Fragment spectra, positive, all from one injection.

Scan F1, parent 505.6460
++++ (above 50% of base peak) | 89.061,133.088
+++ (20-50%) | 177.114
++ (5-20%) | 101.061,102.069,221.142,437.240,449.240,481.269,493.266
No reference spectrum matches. Formula: undetermined. Fragments with one fitting formula: 101.061 C5H9O2+, 89.061 C4H9O2+. Commonly read as 89.061 (polyethylene glycol unit), though other structures fit. Eluted at 263 s.

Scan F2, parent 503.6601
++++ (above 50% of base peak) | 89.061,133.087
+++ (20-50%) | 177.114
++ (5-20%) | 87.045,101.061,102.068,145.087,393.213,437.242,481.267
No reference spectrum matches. Formula: undetermined. Fragments with one fitting formula: 101.061 C5H9O2+, 89.061 C4H9O2+, 87.045 C4H7O2+. Commonly read as 89.061 (polyethylene glycol unit), though other structures fit. Eluted at 263 s.

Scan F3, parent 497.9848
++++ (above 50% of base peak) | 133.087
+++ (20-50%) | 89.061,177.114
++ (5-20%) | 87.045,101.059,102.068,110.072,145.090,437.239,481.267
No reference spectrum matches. Formula: undetermined. Fragments with one fitting formula: 89.061 C4H9O2+, 87.045 C4H7O2+. Commonly read as 89.061 (polyethylene glycol unit), though other structures fit. Eluted at 263 s.

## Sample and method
Species: Homo sapiens
Acquired on: maXis
Material: saliva
Extract: methanol
Time: time point 9
Title: SEED - Saliva Metabolomics
Tags: SEED, Saliva
